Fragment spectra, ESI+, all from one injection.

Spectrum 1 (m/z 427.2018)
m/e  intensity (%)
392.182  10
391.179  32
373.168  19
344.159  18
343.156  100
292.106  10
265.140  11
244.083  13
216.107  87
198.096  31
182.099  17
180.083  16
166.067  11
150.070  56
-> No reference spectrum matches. No confident formula. Neutral losses: 2 H2O to 391.179, 3 H2O to 373.168. Elutes at 124 s.

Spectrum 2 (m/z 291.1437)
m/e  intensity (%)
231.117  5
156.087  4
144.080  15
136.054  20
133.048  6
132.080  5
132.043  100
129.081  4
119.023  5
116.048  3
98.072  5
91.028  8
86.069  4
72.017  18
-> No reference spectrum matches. No confident formula. Small ions: 144.080 C10H10N+, 132.080 C9H10N+. Elutes at 131 s.

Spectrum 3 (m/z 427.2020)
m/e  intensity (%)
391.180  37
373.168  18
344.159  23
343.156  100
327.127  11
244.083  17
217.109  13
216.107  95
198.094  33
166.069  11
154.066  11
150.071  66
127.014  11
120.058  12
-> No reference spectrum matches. No confident formula. Neutral losses: 2 H2O to 391.180, 3 H2O to 373.168. Elutes at 121 s.

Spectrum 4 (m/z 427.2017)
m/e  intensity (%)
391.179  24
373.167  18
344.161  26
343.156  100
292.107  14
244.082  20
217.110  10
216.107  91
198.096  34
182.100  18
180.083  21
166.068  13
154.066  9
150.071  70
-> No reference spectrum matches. No confident formula. Neutral losses: 2 H2O to 391.179, 3 H2O to 373.167. Elutes at 126 s.

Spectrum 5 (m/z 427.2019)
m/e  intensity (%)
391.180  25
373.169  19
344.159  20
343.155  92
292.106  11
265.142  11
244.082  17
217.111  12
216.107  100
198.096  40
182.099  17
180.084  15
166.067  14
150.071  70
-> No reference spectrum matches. No confident formula. Neutral losses: 2 H2O to 391.180, 3 H2O to 373.169. Elutes at 127 s.

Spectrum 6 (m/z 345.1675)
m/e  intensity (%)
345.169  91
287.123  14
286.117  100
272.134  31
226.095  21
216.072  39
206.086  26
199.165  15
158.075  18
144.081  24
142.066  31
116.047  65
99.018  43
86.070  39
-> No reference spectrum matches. No confident formula. Small ions: 144.081 C10H10N+, 99.018 C3H3N2O2+. Elutes at 121 s.

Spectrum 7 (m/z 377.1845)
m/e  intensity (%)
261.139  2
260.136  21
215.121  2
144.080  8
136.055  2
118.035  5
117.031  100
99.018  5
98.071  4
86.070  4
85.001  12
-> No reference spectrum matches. No confident formula. Small ions: 144.080 C10H10N+, 99.018 C3H3N2O2+. Elutes at 120 s.

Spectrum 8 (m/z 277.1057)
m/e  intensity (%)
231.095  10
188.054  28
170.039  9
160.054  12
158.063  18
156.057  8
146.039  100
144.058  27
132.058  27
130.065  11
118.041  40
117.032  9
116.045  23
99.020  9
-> Likely calcium adduct ion: CaC13H21N2S+. Elutes at 120 s.

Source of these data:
Organism or sample type: Tricholoma murrillianum
Mass spectrometer: impact HD
Setting: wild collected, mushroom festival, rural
Material: mushroom fruiting body tissue
Extract: methanol
Data set: Mount Pisgah Mushrooms 2019 Samples
Repository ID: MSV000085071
